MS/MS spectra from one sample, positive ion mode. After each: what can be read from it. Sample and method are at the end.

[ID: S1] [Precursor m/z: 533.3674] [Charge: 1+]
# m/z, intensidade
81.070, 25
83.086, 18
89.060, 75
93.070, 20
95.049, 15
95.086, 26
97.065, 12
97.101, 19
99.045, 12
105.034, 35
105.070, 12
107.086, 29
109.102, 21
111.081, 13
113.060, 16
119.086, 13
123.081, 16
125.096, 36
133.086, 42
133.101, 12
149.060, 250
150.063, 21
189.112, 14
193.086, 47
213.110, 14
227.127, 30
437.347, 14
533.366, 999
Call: Fragments with one fitting formula: 133.086 C6H13O3+, 125.096 C8H13O+, 119.086 C9H11+, 113.060 C6H9O2+, 111.081 C7H11O+, 109.102 C8H13+, 107.086 C8H11+, 97.101 C7H13+, 95.086 C7H11+, 95.049 C6H7O+, 93.070 C7H9+, 89.060 C4H9O2+, 83.086 C6H11+, 81.070 C6H9+. Observed at 310 s.

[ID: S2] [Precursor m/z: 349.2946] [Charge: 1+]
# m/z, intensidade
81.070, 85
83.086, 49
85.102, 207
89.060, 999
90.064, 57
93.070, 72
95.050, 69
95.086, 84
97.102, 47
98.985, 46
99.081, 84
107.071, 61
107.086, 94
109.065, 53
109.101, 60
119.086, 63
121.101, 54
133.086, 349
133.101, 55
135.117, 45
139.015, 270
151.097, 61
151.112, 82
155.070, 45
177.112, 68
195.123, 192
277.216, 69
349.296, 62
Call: Tentatively 2-[2-[2-(2-undecoxyethoxy)ethoxy]ethoxy]ethanol, CCCCCCCCCCCOCCOCCOCCOCCO or a related isomer (C19H40O5, [M+H]+). Observed at 310 s.
Assigned peaks: 349.296 C19H41O5+ precursor; 195.123 C8H19O5+; 151.112 C10H15O+; 151.097 C6H15O4+; 135.117 C10H15+; 133.101 C10H13+; 121.101 C9H13+; 119.086 C9H11+; 109.101 C8H13+; 109.065 C7H9O+; 107.086 C8H11+; 107.071 C4H11O3+; 99.081 C6H11O+; 97.102 C7H13+; 95.086 C7H11+; 95.050 C6H7O+; 93.070 C7H9+; 85.102 C6H13+; 83.086 C6H11+; 81.070 C6H9+
Possible structures for C19H40O5 [M+H]+ (probability): 2-[2-[2-(2-undecoxyethoxy)ethoxy]ethoxy]ethanol, CCCCCCCCCCCOCCOCCOCCOCCO: 52%; 2-[2-[2-[2-(3-methyldecoxy)ethoxy]ethoxy]ethoxy]ethanol, CCCCCCCC(C)CCOCCOCCOCCOCCO: 5%; none of these: 43%

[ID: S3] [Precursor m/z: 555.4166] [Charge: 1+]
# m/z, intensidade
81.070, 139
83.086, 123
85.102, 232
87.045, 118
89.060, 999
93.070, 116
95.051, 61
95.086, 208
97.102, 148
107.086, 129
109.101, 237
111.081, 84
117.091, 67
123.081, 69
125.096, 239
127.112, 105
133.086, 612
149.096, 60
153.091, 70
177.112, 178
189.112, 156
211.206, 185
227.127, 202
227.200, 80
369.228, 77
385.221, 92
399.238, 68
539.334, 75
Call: Fragments with one fitting formula: 149.096 C10H13O+, 133.086 C6H13O3+, 127.112 C8H15O+, 125.096 C8H13O+, 117.091 C6H13O2+, 111.081 C7H11O+, 109.101 C8H13+, 107.086 C8H11+, 97.102 C7H13+, 95.086 C7H11+, 93.070 C7H9+, 89.060 C4H9O2+, 87.045 C4H7O2+, 85.102 C6H13+, 83.086 C6H11+, 81.070 C6H9+. Observed at 311 s.

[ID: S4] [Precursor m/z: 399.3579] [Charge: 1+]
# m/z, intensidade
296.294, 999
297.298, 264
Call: Likely pendecamaine, CCCCCCCCCCCCCCCC(=O)NCCC[N+](C)(C)CC(=O)[O-] or a close isomer (C23H46N2O3, [M+H]+). Class: Carboxylic acids and derivatives. Observed at 311 s.
Assigned peaks: 296.294 C19H38NO+
Possible structures for C23H46N2O3 [M+H]+ (probability): pendecamaine, CCCCCCCCCCCCCCCC(=O)NCCC[N+](C)(C)CC(=O)[O-]: 80%; none of these: 20%

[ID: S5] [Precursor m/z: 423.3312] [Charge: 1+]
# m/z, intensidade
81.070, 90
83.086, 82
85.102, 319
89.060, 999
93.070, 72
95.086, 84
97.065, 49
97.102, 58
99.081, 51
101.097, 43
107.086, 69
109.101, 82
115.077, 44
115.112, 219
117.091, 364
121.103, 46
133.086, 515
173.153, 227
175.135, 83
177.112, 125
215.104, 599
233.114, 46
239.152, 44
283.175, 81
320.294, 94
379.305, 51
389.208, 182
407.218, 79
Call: Ion C22H47O7+, likely [M+H]+ of C22H46O7; structure open. Observed at 312 s.
Assigned peaks: 379.305 C20H43O6+ (C2H4O lost); 283.175 C12H27O7+; 177.112 C8H17O4+; 173.153 C10H21O2+; 133.086 C6H13O3+; 117.091 C6H13O2+; 115.112 C7H15O+; 109.101 C8H13+; 107.086 C8H11+; 101.097 C6H13O+; 99.081 C6H11O+; 97.102 C7H13+; 97.065 C6H9O+; 95.086 C7H11+; 93.070 C7H9+; 89.060 C4H9O2+; 85.102 C6H13+; 83.086 C6H11+; 81.070 C6H9+

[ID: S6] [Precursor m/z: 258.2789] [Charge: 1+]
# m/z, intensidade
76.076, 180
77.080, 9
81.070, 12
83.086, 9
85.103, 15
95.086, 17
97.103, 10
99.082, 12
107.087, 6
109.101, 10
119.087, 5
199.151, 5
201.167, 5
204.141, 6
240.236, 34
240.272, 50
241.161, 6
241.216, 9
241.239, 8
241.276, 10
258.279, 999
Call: Ion C16H36NO+, likely [M+H]+ of C16H35NO; structure open. A better scan would help confirm this. Observed at 312 s.
Assigned peaks: 258.279 C16H36NO+ precursor; 109.101 C8H13+; 95.086 C7H11+; 83.086 C6H11+; 81.070 C6H9+; 76.076 C3H10NO+
Possible structures for C16H35NO [M+H]+ (probability): 1-aminohexadecan-2-ol, CCCCCCCCCCCCCCC(O)CN: 27%; none of these: 73%

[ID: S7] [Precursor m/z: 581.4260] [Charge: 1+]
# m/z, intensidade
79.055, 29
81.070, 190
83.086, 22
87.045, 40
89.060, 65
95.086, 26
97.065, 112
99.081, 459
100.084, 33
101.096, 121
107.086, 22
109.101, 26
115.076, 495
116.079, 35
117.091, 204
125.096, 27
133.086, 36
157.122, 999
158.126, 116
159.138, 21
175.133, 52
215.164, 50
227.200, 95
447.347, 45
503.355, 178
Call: Ion C30H61O10+, likely [M+H]+ of C30H60O10; structure open. Observed at 314 s.
Assigned peaks: 447.347 C28H47O4+; 227.200 C14H27O2+; 215.164 C12H23O3+; 175.133 C9H19O3+; 157.122 C9H17O2+; 117.091 C6H13O2+; 115.076 C6H11O2+; 101.096 C6H13O+; 99.081 C6H11O+; 97.065 C6H9O+; 89.060 C4H9O2+; 81.070 C6H9+
Possible structures for C30H60O10 [M+H]+ (probability): C=CCOCC(C)OCC(C)OCC(C)OCC(C)OCC(C)OCC(C)OCC(C)OCC(C)OCC(C)O (in silico): 6%; 1,5,9,13,17,21,25,29,33,37-decaoxacyclotetracontane, C1COCCCOCCCOCCCOCCCOCCCOCCCOCCCOCCCOCCCOC1: 5%; none of these: 89%

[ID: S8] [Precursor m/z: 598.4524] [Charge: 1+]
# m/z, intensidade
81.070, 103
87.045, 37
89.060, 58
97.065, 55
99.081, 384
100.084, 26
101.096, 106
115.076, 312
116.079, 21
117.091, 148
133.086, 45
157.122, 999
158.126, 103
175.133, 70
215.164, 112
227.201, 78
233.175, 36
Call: Ion C30H64NO10+, likely [M+NH4]+ of C30H60O10; structure open. Class: Organooxygen compounds. Observed at 314 s.
Assigned peaks: 227.201 C14H27O2+; 215.164 C12H23O3+; 175.133 C9H19O3+; 157.122 C9H17O2+; 133.086 C6H13O3+; 117.091 C6H13O2+; 115.076 C6H11O2+; 101.096 C6H13O+; 99.081 C6H11O+; 97.065 C6H9O+; 89.060 C4H9O2+; 81.070 C6H9+
Possible structures for C30H60O10 [M+NH4]+ (probability): C=CCOCC(C)OCC(C)OCC(C)OCC(C)OCC(C)OCC(C)OCC(C)OCC(C)OCC(C)O (in silico): 16%; C=CCOC(C)COC(C)COC(C)COC(C)COC(C)COC(C)COC(C)COC(C)COC(C)CO (in silico): 4%; 1,5,9,13,17,21,25,29,33,37-decaoxacyclotetracontane, C1COCCCOCCCOCCCOCCCOCCCOCCCOCCCOCCCOCCCOC1: 3%; none of these: 77%

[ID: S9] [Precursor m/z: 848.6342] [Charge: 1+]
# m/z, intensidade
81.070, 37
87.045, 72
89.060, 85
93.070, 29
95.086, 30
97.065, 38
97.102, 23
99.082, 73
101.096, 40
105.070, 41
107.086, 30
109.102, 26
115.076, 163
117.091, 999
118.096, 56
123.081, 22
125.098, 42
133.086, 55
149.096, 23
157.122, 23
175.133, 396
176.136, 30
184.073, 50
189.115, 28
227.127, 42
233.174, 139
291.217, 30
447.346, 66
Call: Tentatively CC(O)COC(C)COC(C)COC(C)COC(C)COC(C)COC(C)COC(C)COC(C)COC(C)COC(C)COC(C)COC(C)COC(C)CO (C42H86O15, [M+NH4]+). Class: Organooxygen compounds. A better scan would help confirm this. Observed at 314 s.
Assigned peaks: 447.346 C28H47O4+; 233.174 C12H25O4+; 227.127 C12H19O4+; 175.133 C9H19O3+; 133.086 C6H13O3+; 117.091 C6H13O2+; 115.076 C6H11O2+; 105.070 C8H9+; 101.096 C6H13O+; 89.060 C4H9O2+; 87.045 C4H7O2+
Possible structures for C42H86O15 [M+NH4]+ (probability): CC(O)COC(C)COC(C)COC(C)COC(C)COC(C)COC(C)COC(C)COC(C)COC(C)COC(C)COC(C)COC(C)COC(C)CO: 69%; none of these: 31%

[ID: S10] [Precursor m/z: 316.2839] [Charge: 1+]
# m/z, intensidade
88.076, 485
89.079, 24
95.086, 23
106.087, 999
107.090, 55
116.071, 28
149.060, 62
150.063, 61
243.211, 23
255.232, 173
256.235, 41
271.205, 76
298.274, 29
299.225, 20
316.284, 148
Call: Likely N,N-bis(2-hydroxyethyl)tetradecanamide, CCCCCCCCCCCCCC(=O)N(CCO)CCO or a close isomer (C18H37NO3, [M+H]+). Class: Fatty Acyls. Observed at 316 s.
Assigned peaks: 316.284 C18H38NO3+ precursor; 255.232 C16H31O2+ (C2H7NO lost); 106.087 C4H12NO2+; 88.076 C4H10NO+
Possible structures for C18H37NO3 [M+H]+ (probability): N,N-bis(2-hydroxyethyl)tetradecanamide, CCCCCCCCCCCCCC(=O)N(CCO)CCO: 72%; none of these: 28%

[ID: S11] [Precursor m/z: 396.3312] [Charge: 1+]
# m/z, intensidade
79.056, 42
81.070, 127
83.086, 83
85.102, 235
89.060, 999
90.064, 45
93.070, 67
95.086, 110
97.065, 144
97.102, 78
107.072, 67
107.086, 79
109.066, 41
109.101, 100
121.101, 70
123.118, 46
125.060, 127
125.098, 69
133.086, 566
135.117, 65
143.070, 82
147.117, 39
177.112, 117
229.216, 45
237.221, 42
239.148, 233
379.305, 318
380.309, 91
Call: Ion C20H46NO6+, likely [M+NH4]+ of C20H42O6; structure open. Class: Organooxygen compounds. A better scan would help confirm this. Observed at 317 s.
Assigned peaks: 379.305 C20H43O6+ (NH3 lost); 239.148 C10H23O6+; 177.112 C8H17O4+; 143.070 C7H11O3+; 135.117 C10H15+; 133.086 C6H13O3+; 125.060 C7H9O2+; 121.101 C9H13+; 109.101 C8H13+; 107.086 C8H11+; 97.102 C7H13+; 97.065 C6H9O+; 95.086 C7H11+; 93.070 C7H9+; 89.060 C4H9O2+; 85.102 C6H13+; 83.086 C6H11+; 81.070 C6H9+
Possible structures for C20H42O6 [M+NH4]+ (probability): 2-[2-[2-[2-(2-decoxyethoxy)ethoxy]ethoxy]ethoxy]ethanol, CCCCCCCCCCOCCOCCOCCOCCOCCO: 36%; CCCCCCC(C)CCOCCOCCOCCOCCOCCO: 6%; CCC(C)CCCCCCOCCOCCOCCOCCOCCO: 5%; CC(C)CCCC(C)CCOCCOCCOCCOCCOCCO: 4%; none of these: 49%

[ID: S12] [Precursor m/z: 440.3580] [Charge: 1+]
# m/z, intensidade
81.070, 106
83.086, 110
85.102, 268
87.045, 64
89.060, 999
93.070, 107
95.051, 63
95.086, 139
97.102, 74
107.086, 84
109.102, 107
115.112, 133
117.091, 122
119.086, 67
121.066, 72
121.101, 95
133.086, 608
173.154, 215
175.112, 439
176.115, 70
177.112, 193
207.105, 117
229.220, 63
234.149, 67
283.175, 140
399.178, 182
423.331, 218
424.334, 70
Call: Tentative composition C22H50NO7+. Observed at 317 s.
Assigned peaks: 423.331 C22H47O7+ (NH3 lost); 283.175 C12H27O7+; 177.112 C8H17O4+; 175.112 C12H15O+; 173.154 C10H21O2+; 133.086 C6H13O3+; 121.101 C9H13+; 119.086 C9H11+; 117.091 C6H13O2+; 115.112 C7H15O+; 109.102 C8H13+; 107.086 C8H11+; 97.102 C7H13+; 95.086 C7H11+; 93.070 C7H9+; 89.060 C4H9O2+; 87.045 C4H7O2+; 85.102 C6H13+; 83.086 C6H11+; 81.070 C6H9+
Possible structures for C22H46O7 [M+NH4]+ (probability): CCCCCCCCCCOCCOCCOCCOCCOCCOCCO: 37%; none of these: 63%

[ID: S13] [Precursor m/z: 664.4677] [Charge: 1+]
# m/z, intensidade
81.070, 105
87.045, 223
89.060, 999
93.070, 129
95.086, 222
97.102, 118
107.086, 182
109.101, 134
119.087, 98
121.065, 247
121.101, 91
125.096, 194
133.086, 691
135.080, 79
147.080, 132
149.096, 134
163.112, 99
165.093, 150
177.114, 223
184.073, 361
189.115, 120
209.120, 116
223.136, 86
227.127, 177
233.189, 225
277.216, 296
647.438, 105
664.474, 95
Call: Fragments with one fitting formula: 163.112 C11H15O+, 149.096 C10H13O+, 135.080 C9H11O+, 133.086 C6H13O3+, 125.096 C8H13O+, 121.101 C9H13+, 121.065 C8H9O+, 109.101 C8H13+, 107.086 C8H11+, 97.102 C7H13+, 95.086 C7H11+, 93.070 C7H9+, 89.060 C4H9O2+, 87.045 C4H7O2+, 81.070 C6H9+. Observed at 317 s.

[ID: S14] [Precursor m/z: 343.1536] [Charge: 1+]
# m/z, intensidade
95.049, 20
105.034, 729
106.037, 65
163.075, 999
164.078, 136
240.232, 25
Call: Tentatively Di(propylene glycol) dibenzoate, CC(COCC(C)OC(=O)c1ccccc1)OC(=O)c1ccccc1 (C20H22O5, [M+H]+). Class: Benzene and substituted derivatives. Observed at 317 s.
Assigned peaks: 163.075 C10H11O2+; 105.034 C7H5O+
Possible structures for C20H22O5 [M+H]+ (probability): Di(propylene glycol) dibenzoate, CC(COCC(C)OC(=O)c1ccccc1)OC(=O)c1ccccc1: 61%; 2-(2-benzoyloxypropoxy)propyl benzoate, CC(COC(=O)c1ccccc1)OCC(C)OC(=O)c1ccccc1: 11%; 3-(3-benzoyloxypropoxy)propyl benzoate, O=C(OCCCOCCCOC(=O)c1ccccc1)c1ccccc1: 10%; 2-(1-benzoyloxypropan-2-yloxy)propyl benzoate, CC(COC(=O)c1ccccc1)OC(C)COC(=O)c1ccccc1: 9%; none of these: 9%

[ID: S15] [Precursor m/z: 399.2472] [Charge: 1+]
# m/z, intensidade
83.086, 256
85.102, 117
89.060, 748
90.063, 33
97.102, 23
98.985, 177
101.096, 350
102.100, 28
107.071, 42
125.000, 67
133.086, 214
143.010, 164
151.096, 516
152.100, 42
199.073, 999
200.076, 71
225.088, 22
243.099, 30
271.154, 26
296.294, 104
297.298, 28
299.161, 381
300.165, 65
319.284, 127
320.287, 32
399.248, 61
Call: Fragments with one fitting formula: 133.086 C6H13O3+, 101.096 C6H13O+, 89.060 C4H9O2+, 85.102 C6H13+, 83.086 C6H11+. Observed at 318 s.

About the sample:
Source given for the study: Bike
Acquired on: Q Exactive
Study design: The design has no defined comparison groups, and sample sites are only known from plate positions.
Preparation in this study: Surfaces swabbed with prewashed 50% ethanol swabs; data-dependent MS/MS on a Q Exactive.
Setting: bike and helmet surfaces
Extract: 50% ethanol swab
Material: swab of bike, helmet or lock surface
Dataset: Wide MS Course Human Habitat Group 1
